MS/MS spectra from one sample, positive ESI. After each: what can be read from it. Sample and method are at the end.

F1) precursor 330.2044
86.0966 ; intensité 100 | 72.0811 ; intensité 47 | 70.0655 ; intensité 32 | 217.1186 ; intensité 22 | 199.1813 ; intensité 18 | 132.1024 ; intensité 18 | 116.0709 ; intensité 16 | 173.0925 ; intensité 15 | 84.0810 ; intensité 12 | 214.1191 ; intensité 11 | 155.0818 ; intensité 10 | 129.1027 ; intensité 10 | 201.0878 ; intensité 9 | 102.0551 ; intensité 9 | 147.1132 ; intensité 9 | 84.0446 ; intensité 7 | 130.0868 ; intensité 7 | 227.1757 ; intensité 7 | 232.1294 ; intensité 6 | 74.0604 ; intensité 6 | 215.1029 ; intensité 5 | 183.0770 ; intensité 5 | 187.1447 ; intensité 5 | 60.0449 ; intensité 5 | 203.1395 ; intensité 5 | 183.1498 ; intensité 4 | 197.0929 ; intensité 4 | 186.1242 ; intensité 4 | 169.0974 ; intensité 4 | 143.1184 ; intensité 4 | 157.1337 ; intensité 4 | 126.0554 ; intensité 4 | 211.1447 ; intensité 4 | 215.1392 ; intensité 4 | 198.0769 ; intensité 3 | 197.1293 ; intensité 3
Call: C15H28N3O5+; most likely C15H27N3O5 as [M+H]+. No structure assigned. Eluted at 65 s.
Peak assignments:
- 60.0449 = C2H6NO+
- 70.0655 = C4H8N+
- 72.0811 = C4H10N+
- 74.0604 = C3H8NO+
- 84.0446 = C4H6NO+
- 84.0810 = C5H10N+
- 86.0966 = C5H12N+
- 102.0551 = C4H8NO2+
- 116.0709 = C5H10NO2+
- 129.1027 = C6H13N2O+
- 130.0868 = C6H12NO2+
- 132.1024 = C6H14NO2+ (loss of C9H14N2O3)
- 147.1132 = C6H15N2O2+ (loss of C9H13NO3)
- 155.0818 = C7H11N2O2+ (loss of C8H17NO3)
- 169.0974 = C8H13N2O2+ (loss of C7H15NO3)
- 173.0925 = C7H13N2O3+ (loss of C8H15NO2)
- 183.0770 = C8H11N2O3+ (loss of C7H17NO2)
- 183.1498 = C10H19N2O+ (loss of C5H9NO4)
- 186.1242 = C8H16N3O2+ (loss of C7H12O3)
- 187.1447 = C9H19N2O2+ (loss of C6H9NO3)
- 197.0929 = C9H13N2O3+ (loss of C6H15NO2)
- 199.1813 = C11H23N2O+ (loss of C4H5NO4)
- 201.0878 = C8H13N2O4+ (loss of C7H15NO)
- 203.1395 = C9H19N2O3+ (loss of C6H9NO2)
- 214.1191 = C9H16N3O3+ (loss of C6H12O2)
- 215.1029 = C9H15N2O4+ (loss of C6H13NO)
- 217.1186 = C9H17N2O4+ (loss of C6H11NO)
- 227.1757 = C12H23N2O2+ (loss of C3H5NO3)
- 232.1294 = C9H18N3O4+ (loss of C6H10O)

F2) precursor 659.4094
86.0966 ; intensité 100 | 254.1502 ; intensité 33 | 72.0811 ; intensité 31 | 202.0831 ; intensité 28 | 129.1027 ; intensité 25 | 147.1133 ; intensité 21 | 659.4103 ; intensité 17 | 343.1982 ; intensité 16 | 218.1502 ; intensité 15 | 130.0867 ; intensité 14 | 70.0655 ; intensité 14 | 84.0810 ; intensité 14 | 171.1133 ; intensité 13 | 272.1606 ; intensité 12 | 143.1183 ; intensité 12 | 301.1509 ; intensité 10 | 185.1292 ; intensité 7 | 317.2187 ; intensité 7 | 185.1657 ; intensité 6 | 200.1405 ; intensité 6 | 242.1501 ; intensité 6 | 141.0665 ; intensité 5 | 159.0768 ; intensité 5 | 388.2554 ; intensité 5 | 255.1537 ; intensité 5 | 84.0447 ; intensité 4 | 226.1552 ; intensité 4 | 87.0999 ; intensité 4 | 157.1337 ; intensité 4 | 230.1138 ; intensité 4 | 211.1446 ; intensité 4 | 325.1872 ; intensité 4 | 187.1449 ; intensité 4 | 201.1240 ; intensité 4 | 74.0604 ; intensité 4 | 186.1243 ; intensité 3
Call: Low-mass fragments fit 171.1133 C8H15N2O2+, 147.1133 C6H15N2O2+, 143.1183 C7H15N2O+, 141.0665 C6H9N2O2+, 130.0867 C6H12NO2+, 129.1027 C6H13N2O+, 86.0966 C5H12N+, 84.0810 C5H10N+, 72.0811 C4H10N+, 70.0655 C4H8N+. Often a marker: 86.0966 (leucine or isoleucine immonium); isomers are possible. Eluted at 70 s.

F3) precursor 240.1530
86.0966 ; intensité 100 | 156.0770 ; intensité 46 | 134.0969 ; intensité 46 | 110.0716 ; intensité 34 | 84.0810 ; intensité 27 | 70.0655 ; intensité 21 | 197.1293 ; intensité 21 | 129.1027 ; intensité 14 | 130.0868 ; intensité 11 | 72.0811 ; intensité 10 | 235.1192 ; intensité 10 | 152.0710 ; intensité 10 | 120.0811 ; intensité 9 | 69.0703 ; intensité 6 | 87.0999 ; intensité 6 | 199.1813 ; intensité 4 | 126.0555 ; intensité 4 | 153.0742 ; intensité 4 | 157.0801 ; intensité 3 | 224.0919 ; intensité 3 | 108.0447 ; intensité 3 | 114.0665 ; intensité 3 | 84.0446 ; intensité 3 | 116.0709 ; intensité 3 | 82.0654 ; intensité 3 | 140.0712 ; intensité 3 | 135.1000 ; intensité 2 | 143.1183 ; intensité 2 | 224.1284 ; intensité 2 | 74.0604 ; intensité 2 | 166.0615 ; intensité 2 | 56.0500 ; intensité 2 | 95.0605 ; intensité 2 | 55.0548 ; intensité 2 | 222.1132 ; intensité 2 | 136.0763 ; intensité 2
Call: Low-mass fragments fit 134.0969 C9H12N+, 120.0811 C8H10N+, 110.0716 C5H8N3+, 86.0966 C5H12N+, 84.0810 C5H10N+, 72.0811 C4H10N+, 70.0655 C4H8N+, 69.0703 C5H9+. Often a marker: 110.0716 (histidine immonium), 86.0966 (leucine or isoleucine immonium), 84.0810 (lysine or pipecolate immonium); isomers are possible. Eluted at 90 s.

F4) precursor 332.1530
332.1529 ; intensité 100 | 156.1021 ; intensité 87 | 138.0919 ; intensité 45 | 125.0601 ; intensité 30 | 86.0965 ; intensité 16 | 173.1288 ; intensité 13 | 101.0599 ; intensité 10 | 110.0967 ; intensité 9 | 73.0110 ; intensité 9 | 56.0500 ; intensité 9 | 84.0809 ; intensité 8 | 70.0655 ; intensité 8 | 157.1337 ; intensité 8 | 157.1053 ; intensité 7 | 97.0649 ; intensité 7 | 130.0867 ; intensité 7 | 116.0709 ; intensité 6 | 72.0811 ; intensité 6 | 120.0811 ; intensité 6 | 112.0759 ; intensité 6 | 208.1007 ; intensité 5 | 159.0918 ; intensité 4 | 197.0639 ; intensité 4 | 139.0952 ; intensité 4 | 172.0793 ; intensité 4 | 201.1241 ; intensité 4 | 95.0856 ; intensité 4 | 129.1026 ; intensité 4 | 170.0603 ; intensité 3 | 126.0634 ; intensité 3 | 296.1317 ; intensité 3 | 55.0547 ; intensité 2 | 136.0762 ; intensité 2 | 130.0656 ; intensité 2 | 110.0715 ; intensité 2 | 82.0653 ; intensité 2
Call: Ion formula probably C15H26NO5S+. Eluted at 100 s.
Peak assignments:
- 56.0500 = C3H6N+
- 70.0655 = C4H8N+
- 72.0811 = C4H10N+
- 73.0110 = C3H5S+
- 84.0809 = C5H10N+
- 86.0965 = C5H12N+
- 95.0856 = C7H11+
- 97.0649 = C6H9O+
- 101.0599 = C5H9O2+
- 110.0967 = C7H12N+
- 112.0759 = C6H10NO+
- 116.0709 = C5H10NO2+
- 120.0811 = C8H10N+
- 125.0601 = C7H9O2+
- 130.0867 = C6H12NO2+
- 138.0919 = C8H12NO+ (loss of C7H14O4S)
- 156.1021 = C8H14NO2+ (loss of C7H12O3S)
- 172.0793 = C8H14NOS+ (loss of C7H12O4)
- 197.0639 = C10H13O2S+ (loss of C5H13NO3)
- 208.1007 = C8H18NO3S+ (loss of C7H8O2)
- 332.1529 = precursor

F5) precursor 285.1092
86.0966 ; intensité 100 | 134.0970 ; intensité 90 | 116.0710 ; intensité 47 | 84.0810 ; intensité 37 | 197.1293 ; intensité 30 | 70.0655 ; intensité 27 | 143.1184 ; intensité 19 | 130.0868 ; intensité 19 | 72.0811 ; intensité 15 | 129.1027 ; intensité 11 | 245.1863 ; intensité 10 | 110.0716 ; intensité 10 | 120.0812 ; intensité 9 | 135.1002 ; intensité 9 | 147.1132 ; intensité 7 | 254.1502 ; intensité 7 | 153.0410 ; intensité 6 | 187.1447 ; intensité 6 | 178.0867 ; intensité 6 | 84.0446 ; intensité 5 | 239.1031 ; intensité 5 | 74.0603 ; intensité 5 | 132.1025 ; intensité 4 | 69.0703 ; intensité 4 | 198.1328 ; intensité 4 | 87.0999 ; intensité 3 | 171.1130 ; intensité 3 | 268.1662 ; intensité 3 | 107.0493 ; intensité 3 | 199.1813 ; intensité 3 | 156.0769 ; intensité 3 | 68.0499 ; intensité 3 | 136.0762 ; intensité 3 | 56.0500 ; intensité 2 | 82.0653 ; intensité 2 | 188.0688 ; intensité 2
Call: Low-mass fragments fit 147.1132 C6H15N2O2+, 143.1184 C7H15N2O+, 130.0868 C6H12NO2+, 129.1027 C6H13N2O+, 120.0812 C8H10N+, 116.0710 C5H10NO2+, 110.0716 C5H8N3+, 86.0966 C5H12N+, 84.0810 C5H10N+, 72.0811 C4H10N+, 70.0655 C4H8N+. Often a marker: 86.0966 (leucine or isoleucine immonium), 84.0810 (lysine or pipecolate immonium), 70.0655 (proline immonium); isomers are possible. Candidate ion formulas, none certain: C12H17N2O6+, score 0.38. Eluted at 102 s.

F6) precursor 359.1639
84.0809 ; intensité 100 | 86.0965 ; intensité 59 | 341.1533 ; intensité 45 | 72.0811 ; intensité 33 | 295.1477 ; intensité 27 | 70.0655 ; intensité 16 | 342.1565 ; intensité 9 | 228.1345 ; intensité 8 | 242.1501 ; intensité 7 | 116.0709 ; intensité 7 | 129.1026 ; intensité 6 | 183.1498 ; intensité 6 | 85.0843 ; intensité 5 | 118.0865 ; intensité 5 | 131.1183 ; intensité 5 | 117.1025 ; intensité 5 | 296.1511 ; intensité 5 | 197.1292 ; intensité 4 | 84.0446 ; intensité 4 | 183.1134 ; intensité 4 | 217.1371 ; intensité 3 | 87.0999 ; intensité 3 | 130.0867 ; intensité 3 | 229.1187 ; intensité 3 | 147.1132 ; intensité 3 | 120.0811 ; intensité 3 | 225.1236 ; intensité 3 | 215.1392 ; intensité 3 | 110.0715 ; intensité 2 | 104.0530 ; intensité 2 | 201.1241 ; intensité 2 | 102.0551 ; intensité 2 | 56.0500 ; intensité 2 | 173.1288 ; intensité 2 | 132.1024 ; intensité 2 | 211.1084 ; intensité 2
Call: C16H27N2O5S+; most likely C16H26N2O5S as [M+H]+. No structure assigned. Eluted at 109 s.
Peak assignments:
- 70.0655 = C4H8N+
- 72.0811 = C4H10N+
- 84.0446 = C4H6NO+
- 84.0809 = C5H10N+
- 86.0965 = C5H12N+
- 116.0709 = C5H10NO2+
- 117.1025 = C5H13N2O+
- 118.0865 = C5H12NO2+
- 129.1026 = C6H13N2O+
- 131.1183 = C6H15N2O+
- 183.1134 = C9H15N2O2+ (loss of C7H12O3S)
- 183.1498 = C10H19N2O+ (loss of C6H8O4S)
- 197.1292 = C10H17N2O2+ (loss of C6H10O3S)
- 295.1477 = C15H23N2O2S+ (loss of CH2O2 + H2O)
- 341.1533 = C16H25N2O4S+ (loss of H2O)

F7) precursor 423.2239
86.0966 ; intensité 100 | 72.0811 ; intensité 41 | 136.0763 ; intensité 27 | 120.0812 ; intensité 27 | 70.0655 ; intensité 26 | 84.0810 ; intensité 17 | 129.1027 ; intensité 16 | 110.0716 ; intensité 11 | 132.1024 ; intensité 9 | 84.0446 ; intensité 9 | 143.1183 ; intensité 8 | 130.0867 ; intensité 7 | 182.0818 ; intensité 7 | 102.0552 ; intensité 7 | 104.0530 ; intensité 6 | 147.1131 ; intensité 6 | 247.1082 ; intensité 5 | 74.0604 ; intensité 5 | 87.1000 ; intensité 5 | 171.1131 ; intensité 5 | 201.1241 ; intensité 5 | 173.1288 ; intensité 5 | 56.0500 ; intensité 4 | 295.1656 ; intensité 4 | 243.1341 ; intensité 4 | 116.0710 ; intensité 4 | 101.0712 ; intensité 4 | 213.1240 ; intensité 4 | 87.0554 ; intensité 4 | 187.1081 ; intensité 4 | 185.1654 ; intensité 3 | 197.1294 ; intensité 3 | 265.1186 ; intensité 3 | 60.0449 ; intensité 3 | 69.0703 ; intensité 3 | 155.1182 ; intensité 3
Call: C20H31N4O6+; most likely C20H30N4O6 as [M+H]+. No structure assigned. Eluted at 118 s.
Peak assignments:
- 56.0500 = C3H6N+
- 70.0655 = C4H8N+
- 72.0811 = C4H10N+
- 74.0604 = C3H8NO+
- 84.0446 = C4H6NO+
- 84.0810 = C5H10N+
- 86.0966 = C5H12N+
- 102.0552 = C4H8NO2+
- 110.0716 = C5H8N3+
- 120.0812 = C8H10N+
- 129.1027 = C6H13N2O+
- 130.0867 = C6H12NO2+
- 132.1024 = C6H14NO2+
- 136.0763 = C8H10NO+
- 143.1183 = C7H15N2O+
- 147.1131 = C6H15N2O2+
- 171.1131 = C8H15N2O2+
- 173.1288 = C8H17N2O2+
- 182.0818 = C9H12NO3+
- 201.1241 = C9H17N2O3+
- 243.1341 = C11H19N2O4+ (loss of C9H12N2O2)
- 247.1082 = C13H15N2O3+ (loss of C7H16N2O3)
- 295.1656 = C15H23N2O4+ (loss of C5H8N2O2)

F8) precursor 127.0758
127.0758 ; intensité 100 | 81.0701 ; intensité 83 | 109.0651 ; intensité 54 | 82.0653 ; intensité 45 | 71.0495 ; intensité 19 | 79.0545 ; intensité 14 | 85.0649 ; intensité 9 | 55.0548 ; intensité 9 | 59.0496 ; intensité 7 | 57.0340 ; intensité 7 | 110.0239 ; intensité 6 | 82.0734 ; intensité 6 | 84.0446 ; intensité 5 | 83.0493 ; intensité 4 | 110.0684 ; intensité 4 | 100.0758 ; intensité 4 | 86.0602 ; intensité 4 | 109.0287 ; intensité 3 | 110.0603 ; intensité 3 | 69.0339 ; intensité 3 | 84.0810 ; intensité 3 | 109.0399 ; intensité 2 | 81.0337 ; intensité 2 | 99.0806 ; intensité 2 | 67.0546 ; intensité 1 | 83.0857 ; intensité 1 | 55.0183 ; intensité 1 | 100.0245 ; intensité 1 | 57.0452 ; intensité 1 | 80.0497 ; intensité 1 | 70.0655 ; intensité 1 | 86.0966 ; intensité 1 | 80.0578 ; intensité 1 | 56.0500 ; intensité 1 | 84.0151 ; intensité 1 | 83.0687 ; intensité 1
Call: C7H11O2+; most likely C7H10O2 as [M+H]+. No structure assigned. Eluted at 129 s.
Peak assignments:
- 55.0548 = C4H7+ (loss of C3H4O2)
- 57.0340 = C3H5O+ (loss of C4H6O)
- 59.0496 = C3H7O+ (loss of C4H4O)
- 71.0495 = C4H7O+ (loss of C3H4O)
- 79.0545 = C6H7+ (loss of CH4O2)
- 81.0701 = C6H9+ (loss of CH2O2)
- 83.0493 = C5H7O+ (loss of C2H4O)
- 85.0649 = C5H9O+ (loss of C2H2O)
- 109.0651 = C7H9O+ (loss of H2O)
- 127.0758 = precursor
Possible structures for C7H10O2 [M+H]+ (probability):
- CC1CC(C)C(=O)C1=O: 0.08
- 3,4-Dimethyl-1,2-cyclopentanedione, CC1CC(=O)C(=O)C1C: 0.06
- 3-Methyl-1,2-cyclohexanedione, CC1CCCC(=O)C1=O: 0.04
- other: 0.82

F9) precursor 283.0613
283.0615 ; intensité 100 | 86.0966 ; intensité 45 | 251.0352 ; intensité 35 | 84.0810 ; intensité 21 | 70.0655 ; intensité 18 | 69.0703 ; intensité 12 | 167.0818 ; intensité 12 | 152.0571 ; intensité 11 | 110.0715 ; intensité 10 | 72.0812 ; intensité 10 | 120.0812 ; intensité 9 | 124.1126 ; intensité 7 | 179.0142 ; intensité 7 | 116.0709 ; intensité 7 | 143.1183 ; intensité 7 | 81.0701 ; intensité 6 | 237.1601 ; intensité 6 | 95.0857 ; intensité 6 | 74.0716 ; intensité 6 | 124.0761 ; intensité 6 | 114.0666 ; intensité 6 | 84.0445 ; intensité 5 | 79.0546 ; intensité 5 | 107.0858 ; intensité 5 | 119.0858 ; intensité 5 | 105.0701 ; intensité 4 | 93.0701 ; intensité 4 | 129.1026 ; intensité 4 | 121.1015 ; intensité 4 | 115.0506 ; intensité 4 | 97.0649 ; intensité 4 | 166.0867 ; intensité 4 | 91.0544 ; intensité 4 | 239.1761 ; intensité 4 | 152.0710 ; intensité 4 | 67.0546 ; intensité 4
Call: Mass differences fit CH4O to 251.0352. Low-mass fragments fit 167.0818 C8H11N2O2+, 152.0710 C8H10NO2+, 143.1183 C7H15N2O+, 129.1026 C6H13N2O+, 124.0761 C7H10NO+, 120.0812 C8H10N+, 116.0709 C5H10NO2+, 115.0506 C4H7N2O2+, 114.0666 C4H8N3O+, 110.0715 C5H8N3+, 97.0649 C6H9O+, 91.0544 C7H7+, 86.0966 C5H12N+, 84.0810 C5H10N+, 84.0445 C4H6NO+, 81.0701 C6H9+, 79.0546 C6H7+, 74.0716 C2H8N3+, 72.0812 C4H10N+, 70.0655 C4H8N+, 69.0703 C5H9+, 67.0546 C5H7+. Often a marker: 120.0812 (phenylalanine immonium), 110.0715 (histidine immonium), 86.0966 (leucine or isoleucine immonium); isomers are possible. Eluted at 135 s.

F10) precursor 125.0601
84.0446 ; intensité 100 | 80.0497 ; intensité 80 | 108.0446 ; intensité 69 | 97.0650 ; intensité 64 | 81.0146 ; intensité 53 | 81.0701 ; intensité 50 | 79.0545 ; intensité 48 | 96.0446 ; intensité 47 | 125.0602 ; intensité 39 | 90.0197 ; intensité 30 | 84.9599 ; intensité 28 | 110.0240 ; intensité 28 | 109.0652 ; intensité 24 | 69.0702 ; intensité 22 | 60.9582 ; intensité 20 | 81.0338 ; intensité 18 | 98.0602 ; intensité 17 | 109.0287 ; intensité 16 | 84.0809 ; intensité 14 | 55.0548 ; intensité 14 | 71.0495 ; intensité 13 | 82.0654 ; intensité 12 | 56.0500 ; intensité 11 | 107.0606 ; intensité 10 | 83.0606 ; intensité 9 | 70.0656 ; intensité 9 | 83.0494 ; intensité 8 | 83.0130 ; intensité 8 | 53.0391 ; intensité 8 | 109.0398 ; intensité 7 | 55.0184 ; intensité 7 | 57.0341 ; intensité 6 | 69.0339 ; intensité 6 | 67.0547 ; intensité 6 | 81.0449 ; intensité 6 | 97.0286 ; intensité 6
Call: Mass differences fit CO to 97.0650, CO2 to 81.0701, CH2O2 to 79.0545. Low-mass fragments fit 109.0652 C7H9O+, 109.0398 C5H5N2O+, 109.0287 C6H5O2+, 97.0650 C6H9O+, 97.0286 C5H5O2+, 96.0446 C5H6NO+, 84.0446 C4H6NO+, 83.0606 C4H7N2+, 83.0494 C5H7O+, 83.0130 C4H3O2+, 81.0701 C6H9+, 81.0449 C4H5N2+, 81.0338 C5H5O+, 80.0497 C5H6N+, 79.0545 C6H7+, 71.0495 C4H7O+, 69.0702 C5H9+, 69.0339 C4H5O+, 67.0547 C5H7+, 57.0341 C3H5O+, 56.0500 C3H6N+, 55.0548 C4H7+, 55.0184 C3H3O+, 53.0391 C4H5+. Often a marker: 84.0446 (glutamate or glutamine fragment); isomers are possible. Eluted at 138 s.

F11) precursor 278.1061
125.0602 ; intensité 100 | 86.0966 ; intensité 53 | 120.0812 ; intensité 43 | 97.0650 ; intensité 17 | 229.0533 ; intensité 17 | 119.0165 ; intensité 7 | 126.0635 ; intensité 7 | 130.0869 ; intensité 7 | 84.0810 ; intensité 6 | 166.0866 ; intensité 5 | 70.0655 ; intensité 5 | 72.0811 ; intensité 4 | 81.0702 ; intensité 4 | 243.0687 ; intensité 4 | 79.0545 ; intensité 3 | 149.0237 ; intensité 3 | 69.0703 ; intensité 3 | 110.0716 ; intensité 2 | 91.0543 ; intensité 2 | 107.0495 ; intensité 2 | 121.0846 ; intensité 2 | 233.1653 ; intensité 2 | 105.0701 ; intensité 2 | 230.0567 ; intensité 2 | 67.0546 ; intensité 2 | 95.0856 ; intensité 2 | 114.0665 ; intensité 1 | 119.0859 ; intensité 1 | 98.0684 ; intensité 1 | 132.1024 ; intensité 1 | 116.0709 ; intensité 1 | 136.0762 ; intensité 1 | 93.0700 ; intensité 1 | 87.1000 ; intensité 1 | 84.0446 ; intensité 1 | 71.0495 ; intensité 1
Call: Ion formula probably C11H20NO5S+. Eluted at 139 s.
Peak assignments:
- 70.0655 = C4H8N+
- 72.0811 = C4H10N+
- 84.0810 = C5H10N+ (loss of C6H10O5S)
- 86.0966 = C5H12N+ (loss of C6H8O5S)
- 97.0650 = C6H9O+ (loss of C5H11NO4S)
- 119.0165 = C4H7O2S+ (loss of C7H13NO3)
- 120.0812 = C8H10N+ (loss of C3H10O5S)
- 125.0602 = C7H9O2+ (loss of C4H11NO3S)
- 130.0869 = C6H12NO2+ (loss of C5H8O3S)
- 166.0866 = C9H12NO2+ (loss of C2H8O3S)
- 229.0533 = C10H13O4S+ (loss of CH7NO)

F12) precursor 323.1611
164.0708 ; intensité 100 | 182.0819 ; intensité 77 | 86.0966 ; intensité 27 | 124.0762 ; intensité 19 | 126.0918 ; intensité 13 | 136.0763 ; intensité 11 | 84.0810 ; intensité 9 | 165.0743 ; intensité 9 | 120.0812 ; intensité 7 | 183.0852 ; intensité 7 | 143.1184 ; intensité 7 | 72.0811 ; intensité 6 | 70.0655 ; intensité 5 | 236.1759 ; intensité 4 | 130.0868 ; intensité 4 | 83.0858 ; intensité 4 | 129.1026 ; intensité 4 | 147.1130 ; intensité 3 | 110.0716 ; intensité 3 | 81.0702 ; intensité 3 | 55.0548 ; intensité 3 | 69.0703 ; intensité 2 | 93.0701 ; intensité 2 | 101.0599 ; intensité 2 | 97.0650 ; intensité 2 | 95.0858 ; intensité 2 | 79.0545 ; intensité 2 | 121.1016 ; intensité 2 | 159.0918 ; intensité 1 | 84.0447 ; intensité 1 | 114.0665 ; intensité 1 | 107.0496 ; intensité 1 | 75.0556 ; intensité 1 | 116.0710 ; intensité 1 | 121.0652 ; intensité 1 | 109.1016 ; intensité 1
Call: Ion formula probably C16H23N2O5+. Eluted at 140 s.
Peak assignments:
- 70.0655 = C4H8N+
- 72.0811 = C4H10N+
- 84.0810 = C5H10N+
- 86.0966 = C5H12N+
- 120.0812 = C8H10N+
- 124.0762 = C7H10NO+ (loss of C9H13NO4)
- 126.0918 = C7H12NO+ (loss of C9H11NO4)
- 130.0868 = C6H12NO2+ (loss of C10H11NO3)
- 136.0763 = C8H10NO+ (loss of C8H13NO4)
- 143.1184 = C7H15N2O+ (loss of C9H8O4)
- 164.0708 = C9H10NO2+ (loss of C7H13NO3)
- 182.0819 = C9H12NO3+ (loss of C7H11NO2)

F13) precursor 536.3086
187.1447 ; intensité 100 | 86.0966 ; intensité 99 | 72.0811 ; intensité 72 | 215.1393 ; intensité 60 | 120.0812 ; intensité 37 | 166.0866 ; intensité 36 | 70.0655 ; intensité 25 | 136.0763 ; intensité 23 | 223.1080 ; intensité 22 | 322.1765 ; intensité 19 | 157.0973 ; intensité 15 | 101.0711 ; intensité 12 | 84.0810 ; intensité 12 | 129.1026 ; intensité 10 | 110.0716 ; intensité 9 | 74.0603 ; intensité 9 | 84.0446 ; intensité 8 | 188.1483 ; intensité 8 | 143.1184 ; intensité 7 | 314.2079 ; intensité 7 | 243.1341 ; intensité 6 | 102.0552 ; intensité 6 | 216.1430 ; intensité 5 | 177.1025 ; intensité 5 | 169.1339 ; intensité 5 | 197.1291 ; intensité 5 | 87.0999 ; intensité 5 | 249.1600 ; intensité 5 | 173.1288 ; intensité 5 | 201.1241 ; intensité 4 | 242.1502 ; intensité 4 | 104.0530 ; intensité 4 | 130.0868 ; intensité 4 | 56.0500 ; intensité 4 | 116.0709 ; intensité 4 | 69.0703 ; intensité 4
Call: C26H42N5O7+; most likely C26H41N5O7 as [M+H]+. No structure assigned. Eluted at 158 s.
Peak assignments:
- 56.0500 = C3H6N+
- 70.0655 = C4H8N+
- 72.0811 = C4H10N+
- 74.0603 = C3H8NO+
- 84.0446 = C4H6NO+
- 84.0810 = C5H10N+
- 86.0966 = C5H12N+
- 101.0711 = C4H9N2O+
- 102.0552 = C4H8NO2+
- 110.0716 = C5H8N3+
- 120.0812 = C8H10N+
- 129.1026 = C6H13N2O+
- 130.0868 = C6H12NO2+
- 136.0763 = C8H10NO+
- 143.1184 = C7H15N2O+
- 157.0973 = C7H13N2O2+
- 166.0866 = C9H12NO2+
- 169.1339 = C9H17N2O+
- 173.1288 = C8H17N2O2+
- 177.1025 = C10H13N2O+
- 187.1447 = C9H19N2O2+
- 197.1291 = C10H17N2O2+
- 201.1241 = C9H17N2O3+
- 215.1393 = C10H19N2O3+
- 223.1080 = C11H15N2O3+
- 242.1502 = C11H20N3O3+
- 243.1341 = C11H19N2O4+
- 249.1600 = C14H21N2O2+
- 314.2079 = C15H28N3O4+
- 322.1765 = C16H24N3O4+

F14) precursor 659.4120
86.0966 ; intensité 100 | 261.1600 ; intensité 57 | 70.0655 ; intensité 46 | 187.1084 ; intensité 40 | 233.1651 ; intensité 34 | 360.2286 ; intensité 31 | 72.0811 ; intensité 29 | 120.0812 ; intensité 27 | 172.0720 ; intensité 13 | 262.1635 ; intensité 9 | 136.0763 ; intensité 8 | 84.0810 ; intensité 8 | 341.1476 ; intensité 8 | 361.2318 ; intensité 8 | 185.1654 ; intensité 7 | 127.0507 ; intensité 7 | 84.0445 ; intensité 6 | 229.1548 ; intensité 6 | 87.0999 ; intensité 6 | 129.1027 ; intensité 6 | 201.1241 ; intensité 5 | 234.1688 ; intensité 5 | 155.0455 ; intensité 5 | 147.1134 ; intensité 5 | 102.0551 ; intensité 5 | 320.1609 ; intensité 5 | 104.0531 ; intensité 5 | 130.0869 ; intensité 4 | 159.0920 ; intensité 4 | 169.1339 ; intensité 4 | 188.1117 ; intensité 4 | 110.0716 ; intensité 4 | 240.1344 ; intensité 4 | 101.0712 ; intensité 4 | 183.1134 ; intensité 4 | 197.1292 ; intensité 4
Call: C34H55N6O7+; most likely C34H54N6O7 as [M+H]+. No structure assigned. Likely class: Polypeptides. A better scan would help confirm this. Eluted at 176 s.
Peak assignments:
- 70.0655 = C4H8N+
- 72.0811 = C4H10N+
- 84.0445 = C4H6NO+
- 84.0810 = C5H10N+
- 86.0966 = C5H12N+
- 102.0551 = C4H8NO2+
- 120.0812 = C8H10N+
- 127.0507 = C5H7N2O2+
- 129.1027 = C6H13N2O+
- 130.0869 = C6H12NO2+
- 136.0763 = C8H10NO+
- 147.1134 = C6H15N2O2+
- 155.0455 = C6H7N2O3+
- 159.0920 = C10H11N2+
- 169.1339 = C9H17N2O+
- 172.0720 = C6H10N3O3+
- 185.1654 = C10H21N2O+
- 187.1084 = C8H15N2O3+
- 201.1241 = C9H17N2O3+
- 229.1548 = C11H21N2O3+
- 233.1651 = C14H21N2O+
- 261.1600 = C15H21N2O2+
- 320.1609 = C16H22N3O4+
- 360.2286 = C20H30N3O3+

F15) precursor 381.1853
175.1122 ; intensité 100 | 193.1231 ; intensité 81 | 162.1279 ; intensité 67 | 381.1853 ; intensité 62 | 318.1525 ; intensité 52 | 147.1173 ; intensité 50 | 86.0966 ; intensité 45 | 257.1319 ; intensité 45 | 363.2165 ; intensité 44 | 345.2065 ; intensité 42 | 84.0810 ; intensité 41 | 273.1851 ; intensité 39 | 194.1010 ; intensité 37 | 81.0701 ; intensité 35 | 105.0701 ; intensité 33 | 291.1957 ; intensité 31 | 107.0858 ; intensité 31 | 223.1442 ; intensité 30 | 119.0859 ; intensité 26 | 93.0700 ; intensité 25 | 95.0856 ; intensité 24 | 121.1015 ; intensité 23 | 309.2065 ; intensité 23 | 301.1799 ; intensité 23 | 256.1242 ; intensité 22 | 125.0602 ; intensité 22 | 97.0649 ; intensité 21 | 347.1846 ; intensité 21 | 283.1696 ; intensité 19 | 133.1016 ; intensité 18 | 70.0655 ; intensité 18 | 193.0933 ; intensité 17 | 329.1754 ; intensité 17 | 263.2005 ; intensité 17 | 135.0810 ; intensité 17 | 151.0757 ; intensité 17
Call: Low-mass fragments fit 162.1279 C11H16N+, 147.1173 C11H15+, 135.0810 C9H11O+, 133.1016 C10H13+, 125.0602 C7H9O2+, 121.1015 C9H13+, 119.0859 C9H11+, 107.0858 C8H11+, 105.0701 C8H9+, 97.0649 C6H9O+, 95.0856 C7H11+, 93.0700 C7H9+, 86.0966 C5H12N+, 84.0810 C5H10N+, 81.0701 C6H9+, 70.0655 C4H8N+. Often a marker: 86.0966 (leucine or isoleucine immonium), 84.0810 (lysine or pipecolate immonium), 70.0655 (proline immonium); isomers are possible. Candidate ion formulas, none certain: C19H29N2O4S+, score 0.11. Eluted at 181 s.

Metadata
Sample origin: Mus musculus
Mass spectrometer: Q-Exactive
Run details: material: feces
Project: assorted dataset
